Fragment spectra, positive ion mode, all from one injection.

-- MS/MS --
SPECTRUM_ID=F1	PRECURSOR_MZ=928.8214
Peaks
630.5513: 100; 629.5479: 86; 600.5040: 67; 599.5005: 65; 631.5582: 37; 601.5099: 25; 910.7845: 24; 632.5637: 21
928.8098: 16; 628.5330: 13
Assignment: Ion formula C59H108NO6+; adduct and structure open. Class: Glycerolipids. The selected precursor is its M+2 isotope peak. Elutes at 544 s. CE 20.

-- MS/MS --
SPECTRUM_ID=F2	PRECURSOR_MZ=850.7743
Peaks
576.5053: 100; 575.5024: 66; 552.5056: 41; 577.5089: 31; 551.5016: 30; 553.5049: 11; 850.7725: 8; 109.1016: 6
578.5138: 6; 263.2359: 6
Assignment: Ion formula C53H102NO6+; adduct and structure open. The selected precursor is its M+2 isotope peak. Elutes at 527 s. CE 20.

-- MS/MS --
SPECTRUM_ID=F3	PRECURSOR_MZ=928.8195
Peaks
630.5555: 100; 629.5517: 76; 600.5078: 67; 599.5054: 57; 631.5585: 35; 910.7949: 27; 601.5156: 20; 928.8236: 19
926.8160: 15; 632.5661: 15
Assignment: Tentative composition C59H108NO6+. Elutes at 543 s. CE 20.

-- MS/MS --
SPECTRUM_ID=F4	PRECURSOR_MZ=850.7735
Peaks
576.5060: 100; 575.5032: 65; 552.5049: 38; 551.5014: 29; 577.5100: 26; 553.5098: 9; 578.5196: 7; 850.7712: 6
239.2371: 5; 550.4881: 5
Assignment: Ion formula C53H102NO6+; adduct and structure open. The selected precursor is its M+2 isotope peak. Elutes at 525 s. CE 20.

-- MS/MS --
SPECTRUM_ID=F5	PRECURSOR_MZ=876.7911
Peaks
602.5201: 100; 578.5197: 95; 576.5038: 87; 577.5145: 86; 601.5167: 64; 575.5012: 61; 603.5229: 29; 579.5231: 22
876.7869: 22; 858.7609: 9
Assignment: Ion formula C55H104NO6+; adduct and structure open. The selected precursor is its M+2 isotope peak. Elutes at 533 s. CE 20.

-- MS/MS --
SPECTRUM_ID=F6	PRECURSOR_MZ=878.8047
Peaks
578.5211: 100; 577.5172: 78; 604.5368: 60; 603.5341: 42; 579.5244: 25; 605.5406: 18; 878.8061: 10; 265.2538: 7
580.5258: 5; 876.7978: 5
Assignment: Ion formula C55H106NO6+; adduct and structure open. The selected precursor is its M+2 isotope peak. Elutes at 549 s. CE 20.

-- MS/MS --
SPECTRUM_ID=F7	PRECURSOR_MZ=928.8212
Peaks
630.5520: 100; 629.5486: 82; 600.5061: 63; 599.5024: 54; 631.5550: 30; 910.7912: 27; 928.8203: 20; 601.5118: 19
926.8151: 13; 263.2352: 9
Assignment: Ion formula C59H108NO6+; adduct and structure open. The selected precursor is its M+2 isotope peak. Elutes at 538 s. CE 20.

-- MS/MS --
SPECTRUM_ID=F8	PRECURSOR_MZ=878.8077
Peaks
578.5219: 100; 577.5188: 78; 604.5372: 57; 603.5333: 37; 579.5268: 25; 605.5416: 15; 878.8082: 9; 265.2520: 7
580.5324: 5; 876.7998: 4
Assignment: Tentative composition C55H106NO6+. The selected precursor is its M+2 isotope peak. Elutes at 553 s. CE 20.

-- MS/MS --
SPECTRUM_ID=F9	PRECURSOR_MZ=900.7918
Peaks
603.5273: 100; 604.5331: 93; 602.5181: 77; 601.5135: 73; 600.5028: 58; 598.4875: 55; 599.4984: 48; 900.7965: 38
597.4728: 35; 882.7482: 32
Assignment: Ion formula C57H104NO6+; adduct and structure open. The selected precursor is its M+2 isotope peak. Elutes at 522 s. CE 20.

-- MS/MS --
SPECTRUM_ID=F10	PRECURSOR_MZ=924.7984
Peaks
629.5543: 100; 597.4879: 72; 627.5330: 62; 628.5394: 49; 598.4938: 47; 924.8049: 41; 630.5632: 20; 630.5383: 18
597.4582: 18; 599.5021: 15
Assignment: Ion formula C59H106NO6+; adduct and structure open. Class: Glycerolipids. A better scan would help confirm this. Elutes at 525 s. CE 20.
Assigned peaks: 924.8049: C59H106NO6+ precursor; 630.5632: C37H76NO6+; 629.5543: C41H73O4+; 628.5394: C41H72O4+•; 627.5330: C41H71O4+; 599.5021: C39H67O4+; 598.4938: C39H66O4+•; 597.4879: C39H65O4+

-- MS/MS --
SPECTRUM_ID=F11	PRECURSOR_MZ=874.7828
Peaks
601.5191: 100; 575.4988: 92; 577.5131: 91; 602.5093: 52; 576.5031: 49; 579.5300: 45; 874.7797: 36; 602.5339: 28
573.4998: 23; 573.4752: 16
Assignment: Ion formula C55H104NO6+; adduct and structure open. A better scan would help confirm this. Elutes at 539 s. CE 20.

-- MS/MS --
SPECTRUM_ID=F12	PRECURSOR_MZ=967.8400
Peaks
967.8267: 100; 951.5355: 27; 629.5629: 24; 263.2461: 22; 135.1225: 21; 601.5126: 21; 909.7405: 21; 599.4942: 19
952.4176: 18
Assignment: Tentative composition C61H111N2O6+. This ion alone may not settle the call. Elutes at 542 s. CE 20.

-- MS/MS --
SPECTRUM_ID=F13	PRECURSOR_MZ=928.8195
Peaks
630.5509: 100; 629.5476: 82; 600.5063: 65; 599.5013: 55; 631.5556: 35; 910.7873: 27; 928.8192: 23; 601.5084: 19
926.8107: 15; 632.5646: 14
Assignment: Ion formula C59H108NO6+; adduct and structure open. Class: Glycerolipids. The selected precursor is its M+2 isotope peak. Elutes at 542 s. CE 20.

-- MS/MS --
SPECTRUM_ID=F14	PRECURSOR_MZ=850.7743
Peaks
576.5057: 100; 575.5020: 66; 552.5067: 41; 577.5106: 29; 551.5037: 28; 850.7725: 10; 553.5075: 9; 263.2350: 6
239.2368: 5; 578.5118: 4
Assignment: Ion formula C53H102NO6+; adduct and structure open. The selected precursor is its M+2 isotope peak. Elutes at 528 s. CE 20.

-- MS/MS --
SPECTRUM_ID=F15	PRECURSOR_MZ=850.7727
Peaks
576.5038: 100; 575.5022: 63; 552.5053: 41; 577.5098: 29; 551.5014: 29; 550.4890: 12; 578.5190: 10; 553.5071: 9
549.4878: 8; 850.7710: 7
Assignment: Ion formula C53H102NO6+; adduct and structure open. The selected precursor is its M+2 isotope peak. Elutes at 524 s. CE 20.

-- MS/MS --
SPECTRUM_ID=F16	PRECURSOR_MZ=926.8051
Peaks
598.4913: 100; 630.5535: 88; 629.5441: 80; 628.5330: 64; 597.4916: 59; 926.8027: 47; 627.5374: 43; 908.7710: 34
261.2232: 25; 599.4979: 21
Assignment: Ion formula C59H106NO6+; adduct and structure open. The selected precursor is its M+2 isotope peak. Elutes at 524 s. CE 20.

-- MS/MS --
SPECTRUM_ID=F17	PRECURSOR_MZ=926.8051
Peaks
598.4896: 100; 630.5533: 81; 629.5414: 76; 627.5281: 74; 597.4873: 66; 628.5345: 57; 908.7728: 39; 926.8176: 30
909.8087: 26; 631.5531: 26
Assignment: Ion formula C59H106NO6+; adduct and structure open. The selected precursor is its M+2 isotope peak. Elutes at 524 s. CE 20.

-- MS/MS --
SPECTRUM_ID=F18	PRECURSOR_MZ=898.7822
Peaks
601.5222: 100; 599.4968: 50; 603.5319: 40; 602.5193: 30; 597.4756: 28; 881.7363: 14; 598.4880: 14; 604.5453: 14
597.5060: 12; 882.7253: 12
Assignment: Ion formula C57H104NO6+; adduct and structure open. Class: Glycerolipids. A better scan would help confirm this. Elutes at 524 s. CE 20.
Assigned peaks: 604.5453: C39H72O4+•; 603.5319: C39H71O4+; 601.5222: C39H69O4+; 597.5060: C36H69O6+; 597.4756: C38H63NO4+•

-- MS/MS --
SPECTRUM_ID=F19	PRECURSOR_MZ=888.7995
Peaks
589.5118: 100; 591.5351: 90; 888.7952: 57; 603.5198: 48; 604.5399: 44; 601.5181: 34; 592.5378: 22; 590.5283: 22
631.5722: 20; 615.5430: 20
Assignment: Ion formula C56H106NO6+; adduct and structure open. Class: Glycerolipids. Elutes at 550 s. CE 20.
Assigned peaks: 888.7952: C56H106NO6+ precursor; 604.5399: C39H72O4+•; 603.5198: C38H69NO4+•; 601.5181: C39H69O4+; 591.5351: C38H71O4+; 590.5283: C38H70O4+•

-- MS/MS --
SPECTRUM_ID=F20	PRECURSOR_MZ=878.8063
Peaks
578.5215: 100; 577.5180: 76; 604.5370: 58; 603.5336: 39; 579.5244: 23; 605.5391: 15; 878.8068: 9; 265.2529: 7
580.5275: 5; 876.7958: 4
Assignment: Ion formula C55H106NO6+; adduct and structure open. The selected precursor is its M+2 isotope peak. Elutes at 550 s. CE 20.

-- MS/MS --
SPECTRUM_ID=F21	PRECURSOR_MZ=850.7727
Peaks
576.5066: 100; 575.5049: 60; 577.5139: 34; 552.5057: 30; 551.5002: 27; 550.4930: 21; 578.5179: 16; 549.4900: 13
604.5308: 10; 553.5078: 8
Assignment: Ion formula C53H102NO6+; adduct and structure open. The selected precursor is its M+2 isotope peak. Elutes at 523 s. CE 20.

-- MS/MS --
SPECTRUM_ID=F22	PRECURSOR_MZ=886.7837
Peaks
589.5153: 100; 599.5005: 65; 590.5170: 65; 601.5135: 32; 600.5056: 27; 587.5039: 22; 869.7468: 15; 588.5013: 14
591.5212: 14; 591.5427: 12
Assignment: Ion formula C56H104NO6+; adduct and structure open. Elutes at 526 s. CE 20.

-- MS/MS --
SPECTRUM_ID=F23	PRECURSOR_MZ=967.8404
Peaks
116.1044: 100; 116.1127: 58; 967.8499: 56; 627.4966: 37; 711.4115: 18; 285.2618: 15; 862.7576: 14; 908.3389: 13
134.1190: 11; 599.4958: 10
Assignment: Ion formula C61H111N2O6+; adduct and structure open. This ion alone may not settle the call. Elutes at 546 s. CE 20.

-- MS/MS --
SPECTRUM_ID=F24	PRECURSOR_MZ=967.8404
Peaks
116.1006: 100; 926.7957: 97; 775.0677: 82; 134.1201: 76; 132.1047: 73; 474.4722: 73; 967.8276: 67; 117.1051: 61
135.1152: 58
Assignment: Ion formula C61H111N2O6+; adduct and structure open. This ion alone may not settle the call. Some main peaks are unassigned, so the spectrum may be mixed. Elutes at 545 s. CE 20.

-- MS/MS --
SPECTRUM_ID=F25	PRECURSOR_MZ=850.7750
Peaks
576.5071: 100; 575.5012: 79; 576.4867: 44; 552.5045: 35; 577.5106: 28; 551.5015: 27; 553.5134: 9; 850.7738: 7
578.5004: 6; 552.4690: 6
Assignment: Ion formula C53H102NO6+; adduct and structure open. The selected precursor is its M+2 isotope peak. Elutes at 530 s. CE 20.

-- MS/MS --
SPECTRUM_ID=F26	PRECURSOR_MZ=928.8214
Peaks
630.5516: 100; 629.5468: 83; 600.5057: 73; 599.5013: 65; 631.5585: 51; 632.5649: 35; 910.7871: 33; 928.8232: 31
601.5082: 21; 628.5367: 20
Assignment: Ion formula C59H108NO6+; adduct and structure open. The selected precursor is its M+2 isotope peak. Elutes at 545 s. CE 20.

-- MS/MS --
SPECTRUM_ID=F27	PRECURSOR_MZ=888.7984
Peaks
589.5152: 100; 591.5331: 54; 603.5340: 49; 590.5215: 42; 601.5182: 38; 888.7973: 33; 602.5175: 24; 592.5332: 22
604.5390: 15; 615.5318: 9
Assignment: Ion formula C56H106NO6+; adduct and structure open. Class: Glycerolipids. Elutes at 543 s. CE 20.
Assigned peaks: 888.7973: C56H106NO6+ precursor; 615.5318: C40H71O4+; 603.5340: C39H71O4+; 602.5175: C38H68NO4+; 601.5182: C39H69O4+; 592.5332: C37H70NO4+; 591.5331: C38H71O4+

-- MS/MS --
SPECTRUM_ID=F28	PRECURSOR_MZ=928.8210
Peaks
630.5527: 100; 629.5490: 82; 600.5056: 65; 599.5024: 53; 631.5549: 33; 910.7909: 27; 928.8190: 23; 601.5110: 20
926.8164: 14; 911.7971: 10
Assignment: Ion formula C59H108NO6+; adduct and structure open. The selected precursor is its M+2 isotope peak. Elutes at 540 s. CE 20.

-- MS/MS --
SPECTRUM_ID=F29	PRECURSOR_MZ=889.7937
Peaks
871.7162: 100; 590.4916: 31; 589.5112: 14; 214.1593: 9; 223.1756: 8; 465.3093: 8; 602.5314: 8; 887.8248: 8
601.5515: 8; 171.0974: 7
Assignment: Ion formula C55H105N2O6+; adduct and structure open. This ion alone may not settle the call. Elutes at 528 s. CE 20.

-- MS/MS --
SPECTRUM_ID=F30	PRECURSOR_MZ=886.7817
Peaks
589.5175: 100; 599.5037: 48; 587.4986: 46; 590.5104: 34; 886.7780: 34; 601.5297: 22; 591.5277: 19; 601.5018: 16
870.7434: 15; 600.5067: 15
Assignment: Ion formula C56H104NO6+; adduct and structure open. Class: Glycerolipids. A better scan would help confirm this. Elutes at 524 s. CE 20.
Assigned peaks: 886.7780: C56H104NO6+ precursor; 599.5037: C39H67O4+; 589.5175: C38H69O4+

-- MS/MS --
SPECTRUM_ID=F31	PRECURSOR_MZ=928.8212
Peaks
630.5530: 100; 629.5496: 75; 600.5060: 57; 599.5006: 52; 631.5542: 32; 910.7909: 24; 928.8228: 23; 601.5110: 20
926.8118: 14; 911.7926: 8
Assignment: Ion formula C59H108NO6+; adduct and structure open. The selected precursor is its M+2 isotope peak. Elutes at 539 s. CE 20.

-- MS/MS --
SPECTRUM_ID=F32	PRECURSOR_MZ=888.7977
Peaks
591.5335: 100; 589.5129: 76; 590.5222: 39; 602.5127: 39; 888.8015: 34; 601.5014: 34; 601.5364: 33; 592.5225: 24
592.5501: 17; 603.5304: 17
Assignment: Ion formula C56H106NO6+; adduct and structure open. A better scan would help confirm this. Elutes at 547 s. CE 20.

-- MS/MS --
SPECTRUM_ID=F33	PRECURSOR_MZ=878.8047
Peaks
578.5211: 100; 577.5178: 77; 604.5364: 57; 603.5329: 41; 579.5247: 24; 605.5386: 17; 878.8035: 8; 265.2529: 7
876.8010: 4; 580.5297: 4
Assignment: Ion formula C55H106NO6+; adduct and structure open. The selected precursor is its M+2 isotope peak. Elutes at 549 s. CE 20.

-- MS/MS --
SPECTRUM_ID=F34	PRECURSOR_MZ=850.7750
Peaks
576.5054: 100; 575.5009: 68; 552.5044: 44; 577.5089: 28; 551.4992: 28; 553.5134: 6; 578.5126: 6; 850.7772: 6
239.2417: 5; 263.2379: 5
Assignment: Ion formula C53H102NO6+; adduct and structure open. The selected precursor is its M+2 isotope peak. Elutes at 529 s. CE 20.

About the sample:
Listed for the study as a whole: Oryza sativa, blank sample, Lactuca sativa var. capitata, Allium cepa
MS platform: Waters Xevo G2 Q-Tof
Sample metadata: organism: Fagopyrum esculentum; cultivar: Shinsyu oosoba; tissue: seed
Project: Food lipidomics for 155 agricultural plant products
